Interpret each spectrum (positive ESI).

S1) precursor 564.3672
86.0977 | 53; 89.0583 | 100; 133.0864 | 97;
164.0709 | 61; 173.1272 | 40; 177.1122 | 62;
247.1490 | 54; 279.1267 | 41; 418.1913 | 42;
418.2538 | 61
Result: Composition C24H54NO13+; not identified further. This scan alone may not settle the call. Eluted at 202 s.
Fragment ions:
- 247.1490: C19H19+
- 177.1122: C8H17O4+
- 164.0709: C9H10NO2+
- 133.0864: C6H13O3+
- 89.0583: C4H9O2+

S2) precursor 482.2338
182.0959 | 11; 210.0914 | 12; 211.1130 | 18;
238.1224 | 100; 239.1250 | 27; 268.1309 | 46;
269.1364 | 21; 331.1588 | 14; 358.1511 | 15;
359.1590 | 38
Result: Ion C26H32N3O6+, likely [M+H]+ of C26H31N3O6; structure open. This scan alone may not settle the call. Eluted at 265 s.
Fragment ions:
- 238.1224: C16H16NO+
- 211.1130: C15H15O+
- 210.0914: C14H12NO+
- 182.0959: C13H12N+

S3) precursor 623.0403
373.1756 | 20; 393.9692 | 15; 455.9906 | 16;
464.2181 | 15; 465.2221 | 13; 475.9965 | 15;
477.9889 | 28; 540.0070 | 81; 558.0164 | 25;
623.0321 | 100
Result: Reads as inorganic or metal-containing ion. This scan alone may not settle the call. Eluted at 259 s.

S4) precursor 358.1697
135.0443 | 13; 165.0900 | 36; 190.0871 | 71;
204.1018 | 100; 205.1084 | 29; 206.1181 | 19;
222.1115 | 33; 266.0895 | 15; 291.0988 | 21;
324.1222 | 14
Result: Probably not a sample metabolite as such: calcium adduct ion, CaC17H29NO3Na+. Eluted at 175 s.

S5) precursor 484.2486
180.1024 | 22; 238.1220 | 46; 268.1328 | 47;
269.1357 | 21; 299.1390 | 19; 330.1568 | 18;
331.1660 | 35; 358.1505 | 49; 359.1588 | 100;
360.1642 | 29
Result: Best ion formula, uncertain: C26H34N3O6+. Likely class: Tetrapyrroles and derivatives. This scan alone may not settle the call. Eluted at 268 s.
Fragment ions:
- 299.1390: C17H19N2O3+ (loss of C9H15NO3)
- 268.1328: C17H18NO2+
- 238.1220: C16H16NO+
- 180.1024: C10H14NO2+

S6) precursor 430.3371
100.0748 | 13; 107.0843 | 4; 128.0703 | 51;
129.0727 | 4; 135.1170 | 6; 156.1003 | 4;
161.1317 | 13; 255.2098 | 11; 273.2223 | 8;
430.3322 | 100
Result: Ion C27H44NO3+, likely [M+H]+ of C27H43NO3; structure open. Eluted at 253 s.
Fragment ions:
- 430.3322: C27H44NO3+ (precursor)
- 273.2223: C19H29O+ (loss of C8H15NO2)
- 255.2098: C19H27+ (loss of C8H17NO3)
- 161.1317: C12H17+
- 156.1003: C8H14NO2+
- 135.1170: C10H15+
- 128.0703: C6H10NO2+
- 107.0843: C8H11+
- 100.0748: C5H10NO+

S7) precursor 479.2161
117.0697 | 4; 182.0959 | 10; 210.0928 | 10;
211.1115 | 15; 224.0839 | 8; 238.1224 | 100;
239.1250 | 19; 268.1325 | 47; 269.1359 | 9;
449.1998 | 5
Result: Ion C28H32ClN2O3+, likely [M+H]+ of C28H31ClN2O3; structure open. This scan alone may not settle the call. Eluted at 265 s.
Fragment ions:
- 449.1998: C27H30ClN2O2+ (loss of CH2O)
- 268.1325: C17H18NO2+
- 238.1224: C16H16NO+
- 224.0839: C12H15ClNO+
- 211.1115: C15H15O+
- 182.0959: C13H12N+

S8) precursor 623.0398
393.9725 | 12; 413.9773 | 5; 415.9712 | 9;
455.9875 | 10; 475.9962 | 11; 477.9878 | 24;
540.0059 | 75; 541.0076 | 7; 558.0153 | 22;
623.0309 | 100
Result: Reads as inorganic or metal-containing ion. This scan alone may not settle the call. Eluted at 196 s.

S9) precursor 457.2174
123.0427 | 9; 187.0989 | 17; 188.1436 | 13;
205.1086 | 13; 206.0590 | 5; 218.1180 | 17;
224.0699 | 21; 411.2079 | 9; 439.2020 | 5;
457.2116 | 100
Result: Best ion formula, uncertain: C28H29N2O4+. Eluted at 245 s.
Fragment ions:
- 457.2116: C28H29N2O4+ (precursor)
- 439.2020: C28H27N2O3+ (loss of H2O)
- 411.2079: C27H27N2O2+ (loss of CH2O2)
- 224.0699: C14H10NO2+
- 218.1180: C13H16NO2+
- 206.0590: C14H8NO+
- 188.1436: C13H18N+
- 123.0427: C7H7O2+

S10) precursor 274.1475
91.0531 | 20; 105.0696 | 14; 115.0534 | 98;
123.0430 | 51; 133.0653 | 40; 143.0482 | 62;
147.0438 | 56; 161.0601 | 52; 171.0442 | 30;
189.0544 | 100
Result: Best ion formula, uncertain: C16H20NO3+. Eluted at 260 s.
Fragment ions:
- 189.0544: C11H9O3+ (loss of C5H11N)
- 171.0442: C11H7O2+ (loss of C5H13NO)
- 161.0601: C10H9O2+ (loss of C6H11NO)
- 147.0438: C9H7O2+ (loss of C7H13NO)
- 143.0482: C10H7O+ (loss of C6H13NO2)
- 133.0653: C9H9O+ (loss of C7H11NO2)
- 123.0430: C7H7O2+ (loss of C9H13NO)
- 115.0534: C9H7+ (loss of C7H13NO3)
- 105.0696: C8H9+ (loss of C8H11NO3)
- 91.0531: C7H7+ (loss of C9H13NO3)

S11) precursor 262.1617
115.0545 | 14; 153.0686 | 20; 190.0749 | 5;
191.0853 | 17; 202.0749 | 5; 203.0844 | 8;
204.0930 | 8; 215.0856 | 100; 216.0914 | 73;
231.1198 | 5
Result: Composition C19H20N+; not identified further. Likely class: Dibenzocycloheptenes. Eluted at 266 s.
Fragment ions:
- 203.0844: C16H11+ (loss of C3H9N)
- 191.0853: C15H11+ (loss of C4H9N)
- 153.0686: C12H9+ (loss of C7H11N)
- 115.0545: C9H7+ (loss of C10H13N)

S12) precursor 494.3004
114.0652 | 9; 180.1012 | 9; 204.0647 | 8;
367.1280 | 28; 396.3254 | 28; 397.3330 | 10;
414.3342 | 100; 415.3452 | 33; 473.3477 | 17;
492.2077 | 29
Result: Ion C27H44NO5S+, likely [M+H]+ of C27H43NO5S; structure open. This scan alone may not settle the call. Eluted at 256 s.
Fragment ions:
- 414.3342: C27H44NO2+ (loss of SO3)
- 396.3254: C27H42NO+ (loss of H2O4S)
- 204.0647: C11H10NO3+
- 180.1012: C10H14NO2+

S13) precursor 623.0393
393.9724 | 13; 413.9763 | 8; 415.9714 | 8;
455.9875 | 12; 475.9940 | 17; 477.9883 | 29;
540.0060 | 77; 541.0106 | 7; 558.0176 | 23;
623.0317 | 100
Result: Reads as inorganic or metal-containing ion. This scan alone may not settle the call. Eluted at 101 s.

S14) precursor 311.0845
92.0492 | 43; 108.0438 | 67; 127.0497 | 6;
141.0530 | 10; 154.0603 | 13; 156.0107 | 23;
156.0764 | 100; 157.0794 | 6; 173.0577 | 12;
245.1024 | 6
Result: Tentatively Sulfadimethoxine, COc1cc(NS(=O)(=O)c2ccc(N)cc2)nc(OC)n1 (C12H14N4O4S, [M+H]+). Likely class: Benzene and substituted derivatives. This scan alone may not settle the call. Eluted at 234 s.
Fragment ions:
- 245.1024: C12H13N4O2+ (loss of H2O2S)
- 156.0764: C6H10N3O2+ (loss of C6H5NO2S)
- 156.0107: C6H6NO2S+ (loss of C6H9N3O2)
- 154.0603: C6H8N3O2+ (loss of C6H7NO2S)
- 141.0530: C7H9O3+ (loss of C5H6N4OS)
- 127.0497: C5H7N2O2+ (loss of C7H8N2O2S)
- 108.0438: C6H6NO+
- 92.0492: C6H6N+
Ranked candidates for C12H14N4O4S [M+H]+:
- 68% Sulfadimethoxine, COc1cc(NS(=O)(=O)c2ccc(N)cc2)nc(OC)n1
- 7% Sulfadoxine, COc1ncnc(NS(=O)(=O)c2ccc(N)cc2)c1OC
- 5% sulphamoprine, COc1cc(OC)nc(NS(=O)(=O)c2ccc(N)cc2)n1
- 20% not listed

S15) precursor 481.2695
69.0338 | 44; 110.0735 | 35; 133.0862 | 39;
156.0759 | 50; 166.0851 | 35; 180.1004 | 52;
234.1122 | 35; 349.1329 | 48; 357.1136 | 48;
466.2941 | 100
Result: Best ion formula, uncertain: C20H42NaO11+. This scan alone may not settle the call. Much of the strong signal is not assigned to this ion. Eluted at 230 s.

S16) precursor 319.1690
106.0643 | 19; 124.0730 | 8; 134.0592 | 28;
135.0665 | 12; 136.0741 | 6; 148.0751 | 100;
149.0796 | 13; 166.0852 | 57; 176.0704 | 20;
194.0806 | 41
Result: Ion C17H23N2O4+, likely [M+H]+ of C17H22N2O4; structure open. Eluted at 230 s.
Fragment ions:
- 194.0806: C10H12NO3+ (loss of C7H11NO)
- 176.0704: C10H10NO2+ (loss of C7H13NO2)
- 166.0852: C9H12NO2+ (loss of C8H11NO2)
- 148.0751: C9H10NO+ (loss of C8H13NO3)
- 136.0741: C8H10NO+ (loss of C9H13NO3)
- 134.0592: C8H8NO+ (loss of C9H15NO3)
- 106.0643: C7H8N+

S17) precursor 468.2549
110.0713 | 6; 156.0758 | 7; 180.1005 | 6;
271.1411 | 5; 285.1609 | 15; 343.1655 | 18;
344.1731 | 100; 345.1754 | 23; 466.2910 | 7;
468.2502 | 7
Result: Best ion formula, uncertain: C26H34N3O5+. This scan alone may not settle the call. Eluted at 231 s.
Fragment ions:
- 468.2502: C26H34N3O5+ (precursor)
- 271.1411: C16H19N2O2+ (loss of C10H15NO3)
- 180.1005: C10H14NO2+
- 156.0758: C6H10N3O2+
- 110.0713: C5H8N3+

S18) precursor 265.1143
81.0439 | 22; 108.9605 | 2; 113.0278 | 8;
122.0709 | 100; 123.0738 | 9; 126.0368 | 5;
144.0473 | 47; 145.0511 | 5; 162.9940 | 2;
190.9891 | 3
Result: Best ion formula, uncertain: C12H17N4OS+. Likely class: Diazines. This scan alone may not settle the call. Eluted at 13 s.
Fragment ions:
- 144.0473: C6H10NOS+ (loss of C6H7N3)
- 126.0368: C6H8NS+ (loss of C6H9N3O)
- 122.0709: C6H8N3+ (loss of C6H9NOS)
- 81.0439: C4H5N2+ (loss of C8H12N2OS)

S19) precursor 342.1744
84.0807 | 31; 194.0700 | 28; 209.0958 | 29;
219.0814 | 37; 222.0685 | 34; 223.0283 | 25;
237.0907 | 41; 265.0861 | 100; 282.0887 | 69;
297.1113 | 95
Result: Best ion formula, uncertain: C20H24NO4+. Eluted at 175 s.
Fragment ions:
- 297.1113: C18H17O4+ (loss of C2H7N)
- 265.0861: C17H13O3+ (loss of C3H11NO)
- 237.0907: C16H13O2+ (loss of C4H11NO2)
- 209.0958: C15H13O+ (loss of C5H11NO3)
- 84.0807: C5H10N+

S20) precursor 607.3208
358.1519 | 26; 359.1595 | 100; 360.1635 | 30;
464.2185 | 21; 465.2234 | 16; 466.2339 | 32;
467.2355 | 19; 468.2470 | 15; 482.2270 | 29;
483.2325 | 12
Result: Best ion formula, uncertain: C33H43N4O7+. Eluted at 235 s.
Fragment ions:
- 465.2234: C28H33O6+ (loss of C5H10N4O)
- 358.1519: C22H20N3O2+

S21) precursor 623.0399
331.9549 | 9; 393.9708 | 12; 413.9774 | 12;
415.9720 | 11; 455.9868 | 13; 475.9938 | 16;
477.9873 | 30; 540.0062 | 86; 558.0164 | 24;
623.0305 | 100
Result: Reads as inorganic or metal-containing ion. This scan alone may not settle the call. Eluted at 70 s.

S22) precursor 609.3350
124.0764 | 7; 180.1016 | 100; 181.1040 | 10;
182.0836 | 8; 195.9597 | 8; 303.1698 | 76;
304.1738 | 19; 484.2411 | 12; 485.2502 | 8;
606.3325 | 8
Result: Best ion formula, uncertain: C33H45N4O7+. Eluted at 267 s.
Fragment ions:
- 485.2502: C28H37O7+ (loss of C5H8N4)
- 180.1016: C10H14NO2+
- 124.0764: C7H10NO+
Ranked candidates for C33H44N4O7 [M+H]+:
- 19% CCC1=C(C)C(Cc2[nH]c(Cc3[nH]c(CC4NC(=O)C(C)=C4CCO)c(C)c3CCC(=O)O)c(CCC(=O)O)c2C)NC1=O
- 81% not listed

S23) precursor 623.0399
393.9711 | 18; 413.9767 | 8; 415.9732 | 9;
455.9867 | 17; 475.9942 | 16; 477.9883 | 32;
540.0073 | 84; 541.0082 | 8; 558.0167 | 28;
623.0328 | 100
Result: Reads as inorganic or metal-containing ion. This scan alone may not settle the call. Eluted at 130 s.

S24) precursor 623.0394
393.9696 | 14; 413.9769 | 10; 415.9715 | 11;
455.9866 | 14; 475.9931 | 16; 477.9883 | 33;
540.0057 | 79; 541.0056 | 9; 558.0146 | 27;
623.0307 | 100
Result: Reads as inorganic or metal-containing ion. This scan alone may not settle the call. Eluted at 37 s.

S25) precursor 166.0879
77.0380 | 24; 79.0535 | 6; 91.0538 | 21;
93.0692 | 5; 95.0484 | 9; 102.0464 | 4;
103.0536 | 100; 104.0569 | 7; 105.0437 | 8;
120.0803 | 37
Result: Tentatively Phenylalanine, NC(Cc1ccccc1)C(=O)O (C9H11NO2, [M+H]+). Eluted at 30 s.
Fragment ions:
- 120.0803: C8H10N+ (loss of CH2O2)
- 103.0536: C8H7+ (loss of CH5NO2)
- 95.0484: C6H7O+ (loss of C3H5NO)
- 93.0692: C7H9+ (loss of C2H3NO2)
- 91.0538: C7H7+ (loss of C2H5NO2)
- 79.0535: C6H7+ (loss of C3H5NO2)
- 77.0380: C6H5+ (loss of C3H7NO2)
Ranked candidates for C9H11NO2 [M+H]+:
- 68% Phenylalanine, NC(Cc1ccccc1)C(=O)O
- 32% not listed

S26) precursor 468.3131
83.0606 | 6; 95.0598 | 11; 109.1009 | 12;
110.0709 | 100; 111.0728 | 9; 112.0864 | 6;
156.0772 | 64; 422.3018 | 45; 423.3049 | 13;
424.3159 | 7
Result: Composition C24H42N3O6+; not identified further. This scan alone may not settle the call. Eluted at 244 s.
Fragment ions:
- 424.3159: C23H42N3O4+ (loss of CO2)
- 422.3018: C23H40N3O4+ (loss of CH2O2)
- 112.0864: C5H10N3+
- 110.0709: C5H8N3+
- 109.1009: C8H13+
- 95.0598: C5H7N2+
- 83.0606: C4H7N2+
Ranked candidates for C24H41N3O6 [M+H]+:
- 8% O=C(O)CCCCCCCCCCCCCCCC(O)C(=O)NC(Cc1cnc[nH]1)C(=O)O (in silico)
- 4% CCCCCCCCC1OOC(CCCCCCCC(=O)NC(Cc2cnc[nH]2)C(=O)O)O1 (in silico)
- 88% not listed

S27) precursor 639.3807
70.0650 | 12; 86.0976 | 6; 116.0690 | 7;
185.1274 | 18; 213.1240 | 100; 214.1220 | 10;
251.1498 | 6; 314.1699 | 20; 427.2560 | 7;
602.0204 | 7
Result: Best ion formula, uncertain: C30H51N6O9+. This scan alone may not settle the call. Eluted at 185 s.
Fragment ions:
- 214.1220: C14H16NO+
- 185.1274: C9H17N2O2+
- 116.0690: C5H10NO2+
- 86.0976: C5H12N+
- 70.0650: C4H8N+

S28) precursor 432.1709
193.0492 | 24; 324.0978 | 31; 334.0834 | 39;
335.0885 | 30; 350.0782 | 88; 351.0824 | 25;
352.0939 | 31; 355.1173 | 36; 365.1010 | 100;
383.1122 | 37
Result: Reads as metal adduct ion. Eluted at 220 s.

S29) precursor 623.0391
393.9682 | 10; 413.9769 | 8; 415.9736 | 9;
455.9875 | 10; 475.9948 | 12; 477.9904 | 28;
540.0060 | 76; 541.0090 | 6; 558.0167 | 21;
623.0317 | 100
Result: Reads as inorganic or metal-containing ion. This scan alone may not settle the call. Eluted at 225 s.

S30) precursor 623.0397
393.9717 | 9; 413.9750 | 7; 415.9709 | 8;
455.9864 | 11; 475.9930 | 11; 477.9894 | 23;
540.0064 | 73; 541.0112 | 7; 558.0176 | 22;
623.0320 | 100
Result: Reads as inorganic or metal-containing ion. This scan alone may not settle the call. Eluted at 163 s.

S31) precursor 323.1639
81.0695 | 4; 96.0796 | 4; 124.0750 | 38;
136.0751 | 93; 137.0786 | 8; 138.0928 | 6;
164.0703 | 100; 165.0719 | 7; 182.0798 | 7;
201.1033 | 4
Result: Best ion formula, uncertain: C16H23N2O5+. This scan alone may not settle the call. Eluted at 193 s.
Fragment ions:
- 201.1033: C12H13N2O+ (loss of C4H10O4)
- 182.0798: C9H12NO3+ (loss of C7H11NO2)
- 164.0703: C9H10NO2+ (loss of C7H13NO3)
- 136.0751: C8H10NO+ (loss of C8H13NO4)
- 124.0750: C7H10NO+ (loss of C9H13NO4)
- 96.0796: C6H10N+

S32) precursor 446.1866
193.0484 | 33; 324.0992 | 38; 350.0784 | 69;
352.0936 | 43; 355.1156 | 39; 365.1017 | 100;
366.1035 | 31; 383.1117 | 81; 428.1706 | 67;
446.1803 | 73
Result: Tentatively Narceine, COc1ccc(C(=O)Cc2c(CCN(C)C)cc3c(c2OC)OCO3)c(C(=O)O)c1OC (C23H27NO8, [M+H]+). This scan alone may not settle the call. Eluted at 224 s.
Fragment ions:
- 446.1803: C23H28NO8+ (precursor)
- 428.1706: C23H26NO7+ (loss of H2O)
- 383.1117: C21H19O7+ (loss of C2H9NO)
- 365.1017: C21H17O6+ (loss of C2H11NO2)
- 355.1156: C20H19O6+ (loss of C3H9NO2)
- 193.0484: C10H9O4+
Ranked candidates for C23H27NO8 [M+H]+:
- 50% Narceine, COc1ccc(C(=O)Cc2c(CCN(C)C)cc3c(c2OC)OCO3)c(C(=O)O)c1OC
- 50% not listed

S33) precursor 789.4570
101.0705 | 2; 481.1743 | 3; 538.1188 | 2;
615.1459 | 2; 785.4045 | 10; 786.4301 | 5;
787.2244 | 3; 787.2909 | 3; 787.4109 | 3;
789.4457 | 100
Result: Best ion formula, uncertain: C34H70NaO18+. This scan alone may not settle the call. Eluted at 222 s.

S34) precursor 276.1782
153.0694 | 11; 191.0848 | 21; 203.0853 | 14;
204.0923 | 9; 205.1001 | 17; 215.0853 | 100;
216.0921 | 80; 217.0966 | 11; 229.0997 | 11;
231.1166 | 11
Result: Best ion formula, uncertain: C20H22N+. Eluted at 270 s.
Fragment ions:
- 231.1166: C18H15+ (loss of C2H7N)
- 205.1001: C16H13+ (loss of C4H9N)
- 203.0853: C16H11+ (loss of C4H11N)
- 191.0848: C15H11+ (loss of C5H11N)
- 153.0694: C12H9+ (loss of C8H13N)

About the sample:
Organism or sample type: Homo sapiens
Mass spectrometer: maXis
Preparation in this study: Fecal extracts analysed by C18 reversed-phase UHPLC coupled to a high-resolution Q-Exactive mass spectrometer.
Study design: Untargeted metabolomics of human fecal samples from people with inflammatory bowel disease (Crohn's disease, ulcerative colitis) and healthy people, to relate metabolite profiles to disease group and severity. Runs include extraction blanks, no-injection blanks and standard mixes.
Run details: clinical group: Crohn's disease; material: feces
Data set: IBD Severity Part 2 Human Samples
